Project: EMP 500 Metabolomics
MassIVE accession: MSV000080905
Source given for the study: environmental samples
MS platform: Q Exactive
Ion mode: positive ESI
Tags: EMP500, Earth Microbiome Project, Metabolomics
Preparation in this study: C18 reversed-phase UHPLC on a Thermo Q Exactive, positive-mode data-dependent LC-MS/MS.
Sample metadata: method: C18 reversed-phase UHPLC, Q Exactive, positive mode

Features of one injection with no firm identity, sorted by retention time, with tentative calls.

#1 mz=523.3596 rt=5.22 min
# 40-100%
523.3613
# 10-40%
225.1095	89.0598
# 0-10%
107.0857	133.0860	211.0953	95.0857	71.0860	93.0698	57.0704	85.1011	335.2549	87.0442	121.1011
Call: Best ion formula, uncertain: C28H52NaO7+. This scan alone may not settle the call. Estimated probability 0.75.
Annotated peaks: 57.0704: C4H9+; 71.0860: C5H11+; 85.1011: C6H13+; 87.0442: C4H7O2+; 93.0698: C7H9+; 95.0857: C7H11+; 107.0857: C8H11+; 121.1011: C9H13+; 225.1095: C10H18NaO4+; 335.2549: C19H36NaO3+ (C9H16O4 lost); 523.3613: C28H52NaO7+ (precursor)

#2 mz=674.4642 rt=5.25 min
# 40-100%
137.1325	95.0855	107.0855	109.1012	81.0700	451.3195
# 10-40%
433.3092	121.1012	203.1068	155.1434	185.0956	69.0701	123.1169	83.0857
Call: Best ion formula, uncertain: C39H64NO8+. This spectrum alone may not be enough to confirm it. Estimated probability 0.58.
Ranked candidates for C39H60O8 [M+NH4]+: CC(C)(C)c1cc(CCC(=O)OCC(CO)(CO)COC(=O)CCc2cc(C(C)(C)C)c(O)c(C(C)(C)C)c2)cc(C(C)(C)C)c1O (36%); none of these (64%)
Annotated peaks: 69.0701: C5H9+; 81.0700: C6H9+; 83.0857: C6H11+; 95.0855: C7H11+; 107.0855: C8H11+; 109.1012: C8H13+; 121.1012: C9H13+; 123.1169: C9H15+; 137.1325: C10H17+; 155.1434: C10H19O+; 185.0956: C13H13O+; 203.1068: C13H15O2+; 451.3195: C30H43O3+

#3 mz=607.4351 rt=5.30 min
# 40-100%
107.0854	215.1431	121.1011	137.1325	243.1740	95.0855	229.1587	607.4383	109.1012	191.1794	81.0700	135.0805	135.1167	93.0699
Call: Best ion formula, uncertain: C39H59O5+. Another ion of the same compound would help confirm this. Estimated probability 0.77.
Annotated peaks: 81.0700: C6H9+; 93.0699: C7H9+; 95.0855: C7H11+; 107.0854: C8H11+; 109.1012: C8H13+; 121.1011: C9H13+; 135.0805: C9H11O+; 135.1167: C10H15+; 137.1325: C10H17+; 191.1794: C14H23+; 215.1431: C15H19O+; 229.1587: C16H21O+; 243.1740: C17H23O+; 607.4383: C39H59O5+ (precursor)

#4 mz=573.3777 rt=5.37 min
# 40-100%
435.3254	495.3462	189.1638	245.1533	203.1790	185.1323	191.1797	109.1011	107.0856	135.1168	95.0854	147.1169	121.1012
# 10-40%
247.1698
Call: C34H53O7+; most likely C34H52O7 as [M+H]+. No structure assigned. Likely class: Prenol lipids. Estimated probability 0.85.
Annotated peaks: 95.0854: C7H11+; 107.0856: C8H11+; 109.1011: C8H13+; 121.1012: C9H13+; 135.1168: C10H15+; 147.1169: C11H15+; 185.1323: C14H17+; 189.1638: C14H21+; 191.1797: C14H23+; 203.1790: C15H23+; 245.1533: C16H21O2+; 247.1698: C16H23O2+; 435.3254: C30H43O2+ (C4H10O5 lost); 495.3462: C32H47O4+ (C2H6O3 lost)

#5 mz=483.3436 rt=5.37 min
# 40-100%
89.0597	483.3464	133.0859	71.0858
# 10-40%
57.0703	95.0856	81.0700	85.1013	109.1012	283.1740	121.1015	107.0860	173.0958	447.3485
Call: Formula candidates: C26H47N2O6+ (score 0.16, explains 88%). Fragments with one fitting formula: 133.0859 C6H13O3+, 121.1015 C9H13+, 109.1012 C8H13+, 107.0860 C8H11+, 95.0856 C7H11+, 89.0597 C4H9O2+, 85.1013 C6H13+, 81.0700 C6H9+, 71.0858 C5H11+, 57.0703 C4H9+. Commonly read as 133.0859 (polyethylene glycol unit), 89.0597 (polyethylene glycol unit), though other structures fit.

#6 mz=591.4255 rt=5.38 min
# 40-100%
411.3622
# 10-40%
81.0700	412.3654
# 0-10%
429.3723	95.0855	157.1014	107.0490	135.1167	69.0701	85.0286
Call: Tentatively CCC(CCC(C)C1CCC2C3C(=O)C=C4CC(OC5OC(CO)C(O)C(O)C5O)CCC4(C)C3CCC12C)C(C)C or a related isomer (C35H58O7, [M+H]+). Likely class: Steroids and steroid derivatives. Estimated probability 0.67.
Ranked candidates for C35H58O7 [M+H]+: CCC(CCC(C)C1CCC2C3C(=O)C=C4CC(OC5OC(CO)C(O)C(O)C5O)CCC4(C)C3CCC12C)C(C)C (67%); none of these (33%)
Annotated peaks: 81.0700: C6H9+; 95.0855: C7H11+; 411.3622: C29H47O+ (C6H12O6 lost); 429.3723: C29H49O2+ (C6H10O5 lost)

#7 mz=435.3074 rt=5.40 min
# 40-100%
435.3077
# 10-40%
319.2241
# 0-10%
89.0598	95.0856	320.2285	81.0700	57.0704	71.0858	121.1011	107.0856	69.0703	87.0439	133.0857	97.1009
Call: Best ion formula, uncertain: C24H44NaO5+. Estimated probability 0.70.
Annotated peaks: 57.0704: C4H9+; 71.0858: C5H11+; 81.0700: C6H9+; 95.0856: C7H11+; 319.2241: C18H32NaO3+ (C6H12O2 lost); 435.3077: C24H44NaO5+ (precursor)

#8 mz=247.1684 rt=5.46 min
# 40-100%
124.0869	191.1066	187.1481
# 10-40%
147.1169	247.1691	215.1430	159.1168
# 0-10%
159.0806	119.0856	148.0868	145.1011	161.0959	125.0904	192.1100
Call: Possibly a dimer of the ion at 124.0869. Losses from the precursor: CH4O to 215.1430, C4H8 to 191.1066, C2H4O2 to 187.1481. Fragments with one fitting formula: 159.1168 C12H15+, 147.1169 C11H15+, 124.0869 C6H10N3+.

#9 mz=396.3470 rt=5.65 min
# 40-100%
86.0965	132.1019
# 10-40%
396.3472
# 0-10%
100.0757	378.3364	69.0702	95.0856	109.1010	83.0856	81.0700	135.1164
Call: C24H46NO3+; most likely C24H45NO3 as [M+H]+. No structure assigned. Likely class: Carboxylic acids and derivatives. Estimated probability 0.96.
Annotated peaks: 69.0702: C5H9+; 86.0965: C5H12N+; 95.0856: C7H11+; 100.0757: C5H10NO+; 132.1019: C6H14NO2+; 378.3364: C24H44NO2+ (H2O lost); 396.3472: C24H46NO3+ (precursor)

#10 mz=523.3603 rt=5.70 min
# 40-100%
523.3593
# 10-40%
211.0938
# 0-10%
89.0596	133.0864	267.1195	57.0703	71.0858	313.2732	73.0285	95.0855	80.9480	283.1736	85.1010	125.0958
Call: Best ion formula, uncertain: C28H52NaO7+.
Annotated peaks: 57.0703: C4H9+; 71.0858: C5H11+; 73.0285: C3H5O2+; 85.1010: C6H13+; 95.0855: C7H11+; 125.0958: C8H13O+; 211.0938: C9H16NaO4+; 267.1195: C12H20NaO5+; 313.2732: C19H37O3+; 523.3593: C28H52NaO7+ (precursor)

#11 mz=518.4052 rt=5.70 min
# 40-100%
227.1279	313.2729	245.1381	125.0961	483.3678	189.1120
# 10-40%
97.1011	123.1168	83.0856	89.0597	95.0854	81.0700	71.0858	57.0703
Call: Best ion formula, uncertain: C28H56NO7+.
Annotated peaks: 57.0703: C4H9+; 71.0858: C5H11+; 81.0700: C6H9+; 83.0856: C6H11+; 95.0854: C7H11+; 97.1011: C7H13+; 123.1168: C9H15+; 125.0961: C8H13O+; 189.1120: C9H17O4+; 227.1279: C12H19O4+; 245.1381: C12H21O5+; 313.2729: C19H37O3+; 483.3678: C28H51O6+ (H2O + NH3 lost)

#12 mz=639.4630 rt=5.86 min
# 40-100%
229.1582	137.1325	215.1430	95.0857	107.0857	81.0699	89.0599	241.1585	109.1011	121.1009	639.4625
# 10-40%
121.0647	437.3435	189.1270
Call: Fragments with one fitting formula: 137.1325 C10H17+, 121.1009 C9H13+, 121.0647 C8H9O+, 109.1011 C8H13+, 107.0857 C8H11+, 95.0857 C7H11+, 89.0599 C4H9O2+, 81.0699 C6H9+. Commonly read as 89.0599 (polyethylene glycol unit), though other structures fit.

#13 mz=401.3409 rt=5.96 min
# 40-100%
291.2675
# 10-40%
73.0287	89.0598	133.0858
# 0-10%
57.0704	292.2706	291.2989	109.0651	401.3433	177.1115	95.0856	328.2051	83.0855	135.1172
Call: C27H45O2+; most likely C27H44O2 as [M+H]+. No structure assigned. Estimated probability 0.78.
Ranked candidates for C27H44O2 [M+H]+: Calcidiol, C=C1CCC(O)CC1=CC=C1CCCC2(C)C1CCC2C(C)CCCC(C)(C)O (29%); 7-Oxocholesterol, CC(C)CCCC(C)C1CCC2C3C(=O)C=C4CC(O)CCC4(C)C3CCC12C (4%); C=C1CCC(O)C2(C1)OC2C=C1CCCC2(C)C1CCC2C(C)CCCC(C)C (in silico) (3%); none of these (64%)
Annotated peaks: 57.0704: C4H9+; 73.0287: C3H5O2+; 109.0651: C7H9O+; 291.2675: C20H35O+ (C7H10O lost); 401.3433: C27H45O2+ (precursor)

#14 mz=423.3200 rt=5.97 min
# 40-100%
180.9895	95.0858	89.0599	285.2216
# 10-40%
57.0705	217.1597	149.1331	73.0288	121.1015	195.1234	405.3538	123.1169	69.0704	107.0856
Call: Fragments with one fitting formula: 149.1331 C11H17+, 123.1169 C9H15+, 121.1015 C9H13+, 107.0856 C8H11+, 95.0858 C7H11+, 89.0599 C4H9O2+, 73.0288 C3H5O2+, 69.0704 C5H9+, 57.0705 C4H9+. Commonly read as 89.0599 (polyethylene glycol unit), though other structures fit.

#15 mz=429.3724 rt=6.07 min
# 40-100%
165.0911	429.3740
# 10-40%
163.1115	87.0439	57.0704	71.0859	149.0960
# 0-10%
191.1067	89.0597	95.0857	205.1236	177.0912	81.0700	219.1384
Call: Best ion formula, uncertain: C29H49O2+. Likely class: Prenol lipids. Estimated probability 0.81.
Ranked candidates: Cc1c(C)c2c(c(C)c1O)CCC(C)(C=CCC(C)CCCC(C)CCCC(C)C)O2 as [M+H]+ (20%); 13-hydroxy-alpha-tocopherol, Cc1c(C)c2c(c(C)c1O)CCC(C)(CCCC(C)CCCC(C)CCCC(C)CO)O2 as [M+H-H2O]+ (4%); Cc1c(C)c2c(c(C)c1O)CCC(C)(CCCC(C)CCCC(C)CCCC(C)(C)O)O2 as [M+H-H2O]+ (3%); Cc1c(C)c2c(c(C)c1O)CCC(C)(CCCC(C)CCCC(C)CCC1CC1C)O2 as [M+H]+ (3%); none of these (70%)
Annotated peaks: 57.0704: C4H9+; 71.0859: C5H11+; 81.0700: C6H9+; 87.0439: C4H7O2+; 95.0857: C7H11+; 149.0960: C10H13O+; 163.1115: C11H15O+; 165.0911: C10H13O2+; 177.0912: C11H13O2+; 191.1067: C12H15O2+; 219.1384: C14H19O2+; 429.3740: C29H49O2+ (precursor)

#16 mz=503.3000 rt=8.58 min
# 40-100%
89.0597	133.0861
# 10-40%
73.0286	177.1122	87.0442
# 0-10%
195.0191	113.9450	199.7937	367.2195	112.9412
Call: Formula candidates: C29H43O7+ (score 0.80, explains 80%). Top candidate: [M+H]+ of C29H42O7. Assuming C29H43O7+: fragment formulas: 87.0442 C4H7O2+, 73.0286 C3H5O2+.
